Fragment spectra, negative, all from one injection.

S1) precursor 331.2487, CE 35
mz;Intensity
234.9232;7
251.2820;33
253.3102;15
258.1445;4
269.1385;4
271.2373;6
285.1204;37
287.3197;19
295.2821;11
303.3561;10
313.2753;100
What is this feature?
Tentative composition C18H35O5-. Another ion of the same compound would help confirm this. Much of the strong signal is not assigned to this ion. Retention 5415 s.

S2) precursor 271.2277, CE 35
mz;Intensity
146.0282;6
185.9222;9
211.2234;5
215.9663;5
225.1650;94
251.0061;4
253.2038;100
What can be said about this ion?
Tentative composition C16H31O3-. Much of the strong signal is not assigned to this ion. Retention 5409 s.

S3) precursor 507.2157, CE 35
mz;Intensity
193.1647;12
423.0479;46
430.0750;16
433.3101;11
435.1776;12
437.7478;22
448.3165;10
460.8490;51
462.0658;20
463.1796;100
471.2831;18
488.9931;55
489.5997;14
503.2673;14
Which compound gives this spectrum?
Tentative composition C27H36ClO7-. Another ion of the same compound would help confirm this. Much of the strong signal is not assigned to this ion. Retention 5555 s.

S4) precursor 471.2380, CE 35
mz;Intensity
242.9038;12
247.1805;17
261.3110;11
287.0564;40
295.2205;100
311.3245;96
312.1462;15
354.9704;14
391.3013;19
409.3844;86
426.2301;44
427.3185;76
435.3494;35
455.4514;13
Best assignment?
Tentative composition C27H35O7-. This scan alone may not settle the call. Much of the strong signal is not assigned to this ion. Retention 5553 s.

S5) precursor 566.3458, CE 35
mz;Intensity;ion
506.3244;100;C25H49NO7P- (loss of C2H4O2)
Annotation?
Tentative composition C27H53NO9P-. This scan alone may not settle the call. (p = 0.86). Retention 5633 s.

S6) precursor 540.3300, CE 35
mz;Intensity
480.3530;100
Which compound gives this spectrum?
Tentative composition C25H51NO9P-. This scan alone may not settle the call. Retention 5628 s.

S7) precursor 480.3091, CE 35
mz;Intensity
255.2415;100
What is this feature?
Tentative composition C23H47NO7P-. Another ion of the same compound would help confirm this. Much of the strong signal is not assigned to this ion. Retention 5620 s.

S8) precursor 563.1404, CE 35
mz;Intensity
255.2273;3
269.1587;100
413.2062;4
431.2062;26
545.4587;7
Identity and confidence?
Tentative composition C26H27O14-. This scan alone may not settle the call. The spectrum may be mixed. Retention 5423 s.

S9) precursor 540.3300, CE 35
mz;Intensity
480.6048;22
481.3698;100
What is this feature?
Tentative composition C25H51NO9P-. This scan alone may not settle the call. Much of the strong signal is not assigned to this ion. Retention 5601 s.

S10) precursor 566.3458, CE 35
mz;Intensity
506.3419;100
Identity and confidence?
Tentative composition C27H53NO9P-. This scan alone may not settle the call. Retention 5636 s.

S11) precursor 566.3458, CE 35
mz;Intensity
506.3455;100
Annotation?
Tentative composition C27H53NO9P-. This scan alone may not settle the call. Retention 5630 s.

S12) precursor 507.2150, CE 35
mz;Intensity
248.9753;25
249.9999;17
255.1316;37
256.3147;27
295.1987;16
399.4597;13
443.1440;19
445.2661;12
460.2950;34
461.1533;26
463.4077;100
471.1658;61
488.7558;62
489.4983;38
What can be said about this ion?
Tentative composition C27H36ClO7-. Another ion of the same compound would help confirm this. Much of the strong signal is not assigned to this ion. Retention 5482 s.

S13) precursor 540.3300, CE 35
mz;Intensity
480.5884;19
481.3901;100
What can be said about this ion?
Tentative composition C25H51NO9P-. Much of the strong signal is not assigned to this ion. Retention 5636 s.

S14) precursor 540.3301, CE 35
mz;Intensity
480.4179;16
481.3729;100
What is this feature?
Tentative composition C25H51NO9P-. This scan alone may not settle the call. Much of the strong signal is not assigned to this ion. Retention 5598 s.

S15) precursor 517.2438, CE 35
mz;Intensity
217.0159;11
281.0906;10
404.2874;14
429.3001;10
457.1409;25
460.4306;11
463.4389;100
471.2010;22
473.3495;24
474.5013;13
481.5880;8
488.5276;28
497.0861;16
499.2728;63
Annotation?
Tentative composition C28H37O9-. Another ion of the same compound would help confirm this. Much of the strong signal is not assigned to this ion. The spectrum may be mixed. Retention 5549 s.

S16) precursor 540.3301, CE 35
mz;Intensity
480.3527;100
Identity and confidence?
Tentative composition C25H51NO9P-. This scan alone may not settle the call. Retention 5588 s.

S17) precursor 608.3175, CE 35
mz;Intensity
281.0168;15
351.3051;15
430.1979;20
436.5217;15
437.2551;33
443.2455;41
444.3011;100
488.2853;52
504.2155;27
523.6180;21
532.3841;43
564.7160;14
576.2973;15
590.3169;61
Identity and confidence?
Tentative composition C26H52NNaO11P-. Another ion of the same compound would help confirm this. Retention 5621 s.

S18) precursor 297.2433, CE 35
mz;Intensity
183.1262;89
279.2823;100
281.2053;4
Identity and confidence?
Tentative composition C18H33O3-. Much of the strong signal is not assigned to this ion. Retention 5432 s.

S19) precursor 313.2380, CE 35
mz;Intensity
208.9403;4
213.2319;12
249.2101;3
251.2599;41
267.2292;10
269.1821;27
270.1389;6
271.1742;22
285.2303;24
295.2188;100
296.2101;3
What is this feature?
Tentative composition C18H33O4-. Much of the strong signal is not assigned to this ion. Retention 5417 s.

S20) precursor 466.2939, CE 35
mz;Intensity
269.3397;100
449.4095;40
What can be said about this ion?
Tentative composition C22H45NO7P-. This scan alone may not settle the call. Much of the strong signal is not assigned to this ion. Retention 5431 s.

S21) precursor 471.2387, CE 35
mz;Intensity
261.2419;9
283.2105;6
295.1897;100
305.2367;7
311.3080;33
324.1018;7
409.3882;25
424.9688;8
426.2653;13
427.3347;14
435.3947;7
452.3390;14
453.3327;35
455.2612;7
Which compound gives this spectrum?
Tentative composition C27H35O7-. This scan alone may not settle the call. Much of the strong signal is not assigned to this ion. Retention 5482 s.

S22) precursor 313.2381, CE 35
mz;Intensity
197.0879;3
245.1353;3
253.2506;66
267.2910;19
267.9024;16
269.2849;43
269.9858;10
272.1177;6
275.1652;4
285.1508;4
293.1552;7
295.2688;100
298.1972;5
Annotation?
Tentative composition C18H33O4-. Much of the strong signal is not assigned to this ion. Retention 5528 s.

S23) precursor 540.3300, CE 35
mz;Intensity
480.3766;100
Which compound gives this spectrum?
Tentative composition C25H51NO9P-. This scan alone may not settle the call. Much of the strong signal is not assigned to this ion. Retention 5623 s.

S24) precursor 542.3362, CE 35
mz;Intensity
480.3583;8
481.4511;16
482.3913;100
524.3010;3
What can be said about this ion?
Tentative composition C25H51NO9P-. The selected precursor is its M+2 isotope peak. Retention 5617 s.

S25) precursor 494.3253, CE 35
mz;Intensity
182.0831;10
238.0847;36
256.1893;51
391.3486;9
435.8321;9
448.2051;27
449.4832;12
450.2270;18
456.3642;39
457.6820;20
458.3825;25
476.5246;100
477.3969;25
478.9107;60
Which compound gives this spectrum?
Tentative composition C24H49NO7P-. Much of the strong signal is not assigned to this ion. The spectrum may be mixed. Retention 5474 s.

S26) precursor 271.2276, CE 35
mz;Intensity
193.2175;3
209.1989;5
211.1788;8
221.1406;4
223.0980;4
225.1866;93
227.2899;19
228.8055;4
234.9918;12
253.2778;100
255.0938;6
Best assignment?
Tentative composition C16H31O3-. Much of the strong signal is not assigned to this ion. Retention 5554 s.

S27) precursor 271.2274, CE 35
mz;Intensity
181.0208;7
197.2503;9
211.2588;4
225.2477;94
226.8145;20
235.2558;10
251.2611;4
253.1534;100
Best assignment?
Tentative composition C16H31O3-. Much of the strong signal is not assigned to this ion. Retention 5517 s.

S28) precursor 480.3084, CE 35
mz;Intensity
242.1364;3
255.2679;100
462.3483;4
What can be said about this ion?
Ion formula C23H47NO7P-; adduct and structure open. This scan alone may not settle the call. The spectrum may be mixed. Retention 5586 s.

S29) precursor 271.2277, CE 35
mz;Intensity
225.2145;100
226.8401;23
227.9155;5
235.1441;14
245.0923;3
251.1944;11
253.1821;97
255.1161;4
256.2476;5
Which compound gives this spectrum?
Tentative composition C16H31O3-. Much of the strong signal is not assigned to this ion. Retention 5591 s.

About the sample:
Listed for the study as a whole: Petroselinum crispum, blank sample
Acquired on: LTQ-FT (Thermo Fisher Scientific)
This injection: tissue: root; cultivar: Paramount; organism: Petroselinum crispum
Dataset: LC-MS analysis of parsley
Accession: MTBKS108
